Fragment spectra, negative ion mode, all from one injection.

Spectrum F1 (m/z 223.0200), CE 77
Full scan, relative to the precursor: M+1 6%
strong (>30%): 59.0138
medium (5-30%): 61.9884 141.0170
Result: Likely salt cluster ion: C6H9O6Na2-. Estimated probability 0.97. RT = 5.8 min

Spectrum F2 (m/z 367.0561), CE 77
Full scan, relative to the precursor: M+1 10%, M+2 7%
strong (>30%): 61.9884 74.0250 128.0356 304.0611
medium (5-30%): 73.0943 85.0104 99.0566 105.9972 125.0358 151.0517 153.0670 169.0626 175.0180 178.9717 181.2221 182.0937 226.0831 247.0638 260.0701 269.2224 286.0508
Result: By mass alone: 153.0670 C7H9N2O2-, 128.0356 C5H6NO3-, 125.0358 C5H5N2O2-, 99.0566 C4H7N2O-, 74.0250 C2H4NO2-. Commonly read as 74.0250 (glycinate), though other structures fit. Formula candidates: C10H15N4O9S- (score 0.09, explains 78%). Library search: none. RT = 7.2 min

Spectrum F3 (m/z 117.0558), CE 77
strong (>30%): 59.0139 [C2H3O2- (C3H6O lost)] 72.0173 73.0206 73.0296 [C3H5O2- (C2H4O lost)]
medium (5-30%): 41.0034 [C2HO- (C3H8O2 lost)] 42.0067 43.0190 [C2H3O- (C3H6O2 lost)] 44.0223 44.9982 [CHO2- (C4H8O lost)] 71.0139 [C3H3O2- (C2H6O lost)] 87.0088 [C3H3O3- (C2H6 lost)] 99.9259 117.0559 [precursor]
weak (<5%): 71.0504 [C4H7O- (CH2O2 lost)] 110.1428
Result: Ion formula C5H9O3-; adduct and structure open. Estimated probability 1.00. The spectrum may be mixed. RT = 4.0 min

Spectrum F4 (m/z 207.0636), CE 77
strong (>30%): 150.0421 [C5H4N5O- (C2H3NO lost)]
medium (5-30%): 89.0534 101.0450 167.0466 196.8883
Result: Ion C7H7N6O2-, likely [M-H]- of C7H8N6O2; structure open. Estimated probability 0.79. RT = 6.0 min

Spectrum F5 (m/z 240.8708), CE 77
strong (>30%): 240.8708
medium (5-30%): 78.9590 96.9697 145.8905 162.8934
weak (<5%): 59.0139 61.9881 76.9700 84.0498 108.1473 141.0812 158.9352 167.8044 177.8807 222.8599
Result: Likely inorganic or metal-containing ion. Estimated probability 0.80. RT = 7.6 min

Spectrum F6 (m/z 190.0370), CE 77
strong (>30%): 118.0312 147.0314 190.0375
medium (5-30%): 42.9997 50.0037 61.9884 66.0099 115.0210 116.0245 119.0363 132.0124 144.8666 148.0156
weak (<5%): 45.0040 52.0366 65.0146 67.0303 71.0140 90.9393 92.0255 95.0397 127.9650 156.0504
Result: Ion formula C7H4N5O2-; adduct and structure open. The spectrum may be mixed. RT = 4.4 min

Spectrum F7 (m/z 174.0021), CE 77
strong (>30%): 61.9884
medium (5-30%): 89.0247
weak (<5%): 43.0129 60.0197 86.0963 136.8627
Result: Likely inorganic or metal-containing ion. This scan alone may not settle the call. Estimated probability 0.78. RT = 4.5 min

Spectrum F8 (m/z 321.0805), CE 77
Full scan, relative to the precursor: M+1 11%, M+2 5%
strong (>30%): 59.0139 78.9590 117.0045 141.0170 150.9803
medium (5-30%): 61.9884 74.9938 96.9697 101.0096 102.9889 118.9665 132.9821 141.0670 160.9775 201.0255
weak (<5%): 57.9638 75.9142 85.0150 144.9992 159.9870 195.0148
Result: Neutral losses: C6H12O6 to 141.0170. By mass alone: 141.0670 C6H9N2O2-, 59.0139 C2H3O2-. No confident formula. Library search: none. RT = 5.8 min

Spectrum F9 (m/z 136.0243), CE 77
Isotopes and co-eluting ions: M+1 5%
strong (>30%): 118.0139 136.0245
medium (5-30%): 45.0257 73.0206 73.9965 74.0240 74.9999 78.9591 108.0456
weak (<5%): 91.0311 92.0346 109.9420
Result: Neutral losses: H2O to 118.0139. No confident formula. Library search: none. RT = 7.2 min

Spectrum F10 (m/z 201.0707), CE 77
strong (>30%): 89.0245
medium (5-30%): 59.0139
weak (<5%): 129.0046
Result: By mass alone: 59.0139 C2H3O2-. No confident formula. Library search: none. The spectrum may be mixed. RT = 4.4 min

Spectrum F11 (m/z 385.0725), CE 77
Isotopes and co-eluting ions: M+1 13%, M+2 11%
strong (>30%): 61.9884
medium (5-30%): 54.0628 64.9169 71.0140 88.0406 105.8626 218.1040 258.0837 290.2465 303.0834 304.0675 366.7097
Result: By mass alone: 88.0406 C3H6NO2-, 71.0140 C3H3O2-. No confident formula. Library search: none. RT = 5.2 min

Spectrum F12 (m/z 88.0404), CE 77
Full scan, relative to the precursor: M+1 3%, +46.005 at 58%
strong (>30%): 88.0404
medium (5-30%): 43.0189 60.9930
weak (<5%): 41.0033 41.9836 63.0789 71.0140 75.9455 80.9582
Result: Ion formula C3H6NO2-; adduct and structure open. This scan alone may not settle the call. RT = 7.8 min

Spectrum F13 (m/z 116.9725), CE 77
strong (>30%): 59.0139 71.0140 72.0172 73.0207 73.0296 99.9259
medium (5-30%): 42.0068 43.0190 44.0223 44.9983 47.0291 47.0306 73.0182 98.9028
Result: No confident formula. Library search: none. The spectrum may be mixed. RT = 4.9 min

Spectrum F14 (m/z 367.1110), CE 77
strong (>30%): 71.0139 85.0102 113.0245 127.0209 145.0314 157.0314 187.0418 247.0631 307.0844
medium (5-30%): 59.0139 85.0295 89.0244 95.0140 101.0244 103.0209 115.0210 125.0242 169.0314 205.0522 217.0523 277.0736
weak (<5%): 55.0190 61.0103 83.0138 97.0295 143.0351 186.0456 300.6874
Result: By mass alone: 125.0242 C6H5O3-, 113.0245 C5H5O3-, 101.0244 C4H5O3-, 95.0140 C5H3O2-, 89.0244 C3H5O3-, 85.0295 C4H5O2-, 71.0139 C3H3O2-, 59.0139 C2H3O2-. Commonly read as 113.0245 (hexuronic acid or hexose fragment), though other structures fit. No confident formula. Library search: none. The spectrum may be mixed. RT = 5.8 min

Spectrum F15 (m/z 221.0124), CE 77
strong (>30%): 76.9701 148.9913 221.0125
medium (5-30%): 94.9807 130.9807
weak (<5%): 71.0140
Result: Formula candidates: C7H9O6S- (score 0.84, explains 93%). If right, neutral C7H10O6S, [M-H]-. Under C7H9O6S-: main product ions: 148.9913 C4H5O4S-, 130.9807 C4H3O3S-, 94.9807 CH3O3S-, 76.9701 CHO2S-. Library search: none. RT = 4.4 min

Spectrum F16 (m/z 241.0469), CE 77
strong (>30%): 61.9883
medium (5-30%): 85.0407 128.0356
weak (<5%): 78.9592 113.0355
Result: By mass alone: 128.0356 C5H6NO3-, 85.0407 C3H5N2O-. No confident formula. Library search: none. The spectrum may be mixed. RT = 5.9 min

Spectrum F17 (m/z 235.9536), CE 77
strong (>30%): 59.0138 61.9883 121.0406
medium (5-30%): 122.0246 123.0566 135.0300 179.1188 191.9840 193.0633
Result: No confident formula. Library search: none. RT = 5.9 min

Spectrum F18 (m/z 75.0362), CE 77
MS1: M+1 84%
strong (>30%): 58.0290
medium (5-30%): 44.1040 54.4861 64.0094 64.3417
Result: Ion formula probably C3H5O2-. The selected precursor is its M+2 isotope peak. RT = 5.7 min

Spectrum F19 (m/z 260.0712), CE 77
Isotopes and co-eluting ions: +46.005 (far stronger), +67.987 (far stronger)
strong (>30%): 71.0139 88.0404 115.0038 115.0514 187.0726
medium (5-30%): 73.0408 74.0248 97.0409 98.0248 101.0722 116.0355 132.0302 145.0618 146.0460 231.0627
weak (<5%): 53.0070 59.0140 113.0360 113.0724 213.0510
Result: By mass alone: 146.0460 C5H8NO4-, 145.0618 C5H9N2O3-, 116.0355 C4H6NO3-, 115.0514 C4H7N2O2-, 115.0038 C4H3O4-, 101.0722 C4H9N2O-, 98.0248 C4H4NO2-, 97.0409 C4H5N2O-, 88.0404 C3H6NO2-, 74.0248 C2H4NO2-, 73.0408 C2H5N2O-, 71.0139 C3H3O2-. No confident formula. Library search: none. RT = 7.2 min

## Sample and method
Organism: Mus musculus
MS platform: Thermo orbitrap exploris 240
Time: 6 h
Material: differentiated brown adipocytes
Genotype: MBC knockout
Treatment: 13C-labelled BCAA (Leu, Ile, Val) tracer
Sample: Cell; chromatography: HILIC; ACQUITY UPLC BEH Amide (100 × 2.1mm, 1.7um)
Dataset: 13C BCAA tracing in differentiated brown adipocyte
